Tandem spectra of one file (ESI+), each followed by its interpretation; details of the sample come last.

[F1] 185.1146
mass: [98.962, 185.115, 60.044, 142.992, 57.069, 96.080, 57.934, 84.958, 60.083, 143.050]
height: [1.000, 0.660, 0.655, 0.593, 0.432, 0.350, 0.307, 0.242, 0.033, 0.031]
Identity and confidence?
Likely inorganic or metal-containing ion. This scan alone may not settle the call. Estimated probability 0.78. RT = 311 s

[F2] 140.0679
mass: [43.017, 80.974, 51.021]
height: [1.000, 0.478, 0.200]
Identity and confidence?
Best ion formula, uncertain: C5H11NNaO2+. May be an in-source fragment. RT = 358 s

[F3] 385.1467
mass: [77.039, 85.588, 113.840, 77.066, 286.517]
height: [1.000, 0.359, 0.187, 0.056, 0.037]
ann: ["C6H5+", null, null, null, null]
Which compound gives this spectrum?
Best ion formula, uncertain: C22H25O4S+. Estimated probability 0.51. RT = 375 s.
Chance of each structure for C22H24O4S [M+H]+: Elafibranor, CSc1ccc(C(=O)C=Cc2cc(C)c(OC(C)(C)C(=O)O)c(C)c2)cc1 36%; something else 64%

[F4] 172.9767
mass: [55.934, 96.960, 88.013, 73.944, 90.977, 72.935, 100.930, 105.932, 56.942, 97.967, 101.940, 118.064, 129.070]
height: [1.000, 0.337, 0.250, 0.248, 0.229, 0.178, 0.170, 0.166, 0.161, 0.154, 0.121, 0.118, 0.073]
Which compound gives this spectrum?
Likely inorganic or metal-containing ion. Estimated probability 0.80. RT = 448 s

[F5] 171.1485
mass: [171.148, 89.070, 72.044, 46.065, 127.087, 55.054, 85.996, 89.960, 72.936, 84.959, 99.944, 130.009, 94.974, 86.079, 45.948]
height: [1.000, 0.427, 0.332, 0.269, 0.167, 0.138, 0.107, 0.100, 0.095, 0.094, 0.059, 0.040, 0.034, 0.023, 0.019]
ann: ["precursor", "C3H9N2O+", "C3H6NO+", "C2H8N+", "C6H11N2O+", "C4H7+", null, null, null, null, null, null, null, null, null]
Best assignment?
C9H19N2O+; most likely C9H18N2O as [M+H]+. No structure assigned. Likely class: Organic carbonic acids and derivatives. This scan alone may not settle the call. Estimated probability 0.92. RT = 492 s.
Chance of each structure for C9H18N2O [M+H]+: 3-Cyclohexyl-1,1-dimethylurea, CN(C)C(=O)NC1CCCCC1 35%; something else 65%

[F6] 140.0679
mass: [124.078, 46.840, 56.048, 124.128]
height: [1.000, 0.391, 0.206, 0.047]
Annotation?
Best ion formula, uncertain: C5H11NNaO2+. This scan alone may not settle the call. Much of the strong signal is not assigned to this ion. RT = 570 s

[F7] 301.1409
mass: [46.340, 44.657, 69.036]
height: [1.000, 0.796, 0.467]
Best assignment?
Best ion formula, uncertain: C16H22NaO4+. This scan alone may not settle the call. Much of the strong signal is not assigned to this ion. RT = 700 s

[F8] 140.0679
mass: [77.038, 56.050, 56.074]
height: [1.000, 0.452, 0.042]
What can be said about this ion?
Best ion formula, uncertain: C5H11NNaO2+. This scan alone may not settle the call. Much of the strong signal is not assigned to this ion. RT = 705 s

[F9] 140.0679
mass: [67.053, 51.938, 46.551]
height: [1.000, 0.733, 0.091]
ann: ["C5H7+", null, null]
What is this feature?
C5H11NNaO2+; most likely C5H11NO2 as [M+Na]+. No structure assigned. This scan alone may not settle the call. Estimated probability 0.83. RT = 716 s.
Chance of each structure for C5H11NO2 [M+Na]+: VALINE, CC(C)C(N)C(=O)O 28%; Amyl nitrite, CC(C)CCON=O 4%; Isovaline, CCC(C)(N)C(=O)O 4%; something else 64%

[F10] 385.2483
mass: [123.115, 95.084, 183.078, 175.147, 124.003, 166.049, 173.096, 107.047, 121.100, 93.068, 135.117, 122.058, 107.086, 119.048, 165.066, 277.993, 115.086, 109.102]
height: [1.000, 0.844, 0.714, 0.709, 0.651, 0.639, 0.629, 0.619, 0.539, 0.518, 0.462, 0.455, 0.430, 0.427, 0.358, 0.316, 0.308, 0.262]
ann: [null, "C7H11+", null, "C13H19+", null, "C8H8NO3+", "C12H13O+", null, "C9H13+", null, "C10H15+", null, "C8H11+", null, "C8H9N2O2+", null, "C5H11N2O+", "C8H13+"]
Annotation?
Best ion formula, uncertain: C23H33N2O3+. Estimated probability 0.57. RT = 757 s

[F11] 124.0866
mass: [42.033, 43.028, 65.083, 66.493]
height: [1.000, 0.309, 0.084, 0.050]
ann: ["C2H4N+", null, null, null]
Which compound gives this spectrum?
C6H10N3+; most likely C6H9N3 as [M+H]+. No structure assigned. Estimated probability 0.78. RT = 802 s.
Chance of each structure for C6H9N3 [M+H]+: benzene-1,3,5-triamine, Nc1cc(N)cc(N)c1 34%; benzene-1,2,4-triamine, Nc1ccc(N)c(N)c1 6%; 3,3'-Iminobispropanenitrile, N#CCCNCCC#N 5%; 2-amino-4,6-dimethylpyrimidine, Cc1cc(C)nc(N)n1 4%; something else 51%

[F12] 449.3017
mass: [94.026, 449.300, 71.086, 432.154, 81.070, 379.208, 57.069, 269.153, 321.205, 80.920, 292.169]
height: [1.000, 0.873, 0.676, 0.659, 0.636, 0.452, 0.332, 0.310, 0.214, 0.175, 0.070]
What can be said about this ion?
Best ion formula, uncertain: C28H42NaO3+. This ion alone may not settle the call. RT = 804 s

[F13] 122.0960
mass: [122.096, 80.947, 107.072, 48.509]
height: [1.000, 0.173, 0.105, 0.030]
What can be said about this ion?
Best ion formula, uncertain: C8H12N+. This scan alone may not settle the call. RT = 886 s

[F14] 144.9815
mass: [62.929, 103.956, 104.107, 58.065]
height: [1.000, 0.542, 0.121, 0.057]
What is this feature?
The ion is C2H7ClO3P+. This scan alone may not settle the call. Much of the strong signal is not assigned to this ion. RT = 988 s

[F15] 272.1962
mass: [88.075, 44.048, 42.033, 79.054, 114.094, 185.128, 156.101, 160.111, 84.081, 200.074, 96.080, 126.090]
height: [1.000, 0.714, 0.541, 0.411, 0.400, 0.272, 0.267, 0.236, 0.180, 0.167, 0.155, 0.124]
ann: ["C4H10NO+", null, "C2H4N+", "C6H7+", null, "C9H17N2O2+", null, "C11H14N+", "C5H10N+", null, "C6H10N+", "C7H12NO+"]
What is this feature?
Best ion formula, uncertain: C13H26N3O3+. This scan alone may not settle the call. Estimated probability 0.71. RT = 1014 s

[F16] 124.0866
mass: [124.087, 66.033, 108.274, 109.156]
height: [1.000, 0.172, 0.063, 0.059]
ann: ["precursor", "C4H4N+", null, null]
Annotation?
C6H10N3+; most likely C6H9N3 as [M+H]+. No structure assigned. This scan alone may not settle the call. Estimated probability 0.81. RT = 1027 s.
Chance of each structure for C6H9N3 [M+H]+: 2,5-dimethylpyrimidin-4-amine, Cc1ncc(C)c(N)n1 31%; 3,3'-Iminobispropanenitrile, N#CCCNCCC#N 6%; 3,6-dihydro-2H-1,2,5-triazonine, C1=CCN=CCNN=C1 4%; something else 59%

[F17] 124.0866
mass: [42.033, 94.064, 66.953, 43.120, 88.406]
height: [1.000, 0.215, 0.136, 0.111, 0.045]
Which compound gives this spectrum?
Best ion formula, uncertain: C6H10N3+. RT = 1033 s

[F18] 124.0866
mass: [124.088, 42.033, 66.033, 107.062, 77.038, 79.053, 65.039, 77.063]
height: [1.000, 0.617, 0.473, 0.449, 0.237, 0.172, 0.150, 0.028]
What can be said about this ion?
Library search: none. Formula: undetermined. Small ions: 65.039 C5H5+, 42.033 C2H4N+. RT = 1053 s

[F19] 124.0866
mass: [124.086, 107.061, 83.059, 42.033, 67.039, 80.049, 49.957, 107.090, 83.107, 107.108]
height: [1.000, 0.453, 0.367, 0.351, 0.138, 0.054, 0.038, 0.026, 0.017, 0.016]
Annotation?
The ion is C6H10N3+. This scan alone may not settle the call. RT = 1079 s

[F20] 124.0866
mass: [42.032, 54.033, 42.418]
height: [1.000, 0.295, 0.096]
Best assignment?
The ion is C6H10N3+. This scan alone may not settle the call. RT = 1107 s

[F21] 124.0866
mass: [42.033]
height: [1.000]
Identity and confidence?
The ion is C6H10N3+. This scan alone may not settle the call. RT = 1123 s

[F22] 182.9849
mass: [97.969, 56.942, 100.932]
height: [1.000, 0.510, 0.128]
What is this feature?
Probably not a sample metabolite as such: iron adduct ion, FeC5H7N2O2+. Estimated probability 0.81. RT = 1158 s

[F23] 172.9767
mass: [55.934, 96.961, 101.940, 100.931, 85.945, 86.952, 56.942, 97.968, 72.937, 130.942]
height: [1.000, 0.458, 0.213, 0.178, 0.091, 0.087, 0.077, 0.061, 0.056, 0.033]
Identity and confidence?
Likely inorganic or metal-containing ion. Estimated probability 0.80. RT = 1200 s

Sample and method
Source: Aspergillus section Flavi
Instrument: Agilent Quadrupole Time-of-Flight LC/MS
This injection: extract: isopropanol:ethyl acetate (1:3) with 1% formic acid; material: agar culture plugs; medium: Czapek yeast agar (CYA); time: 7 days
Project: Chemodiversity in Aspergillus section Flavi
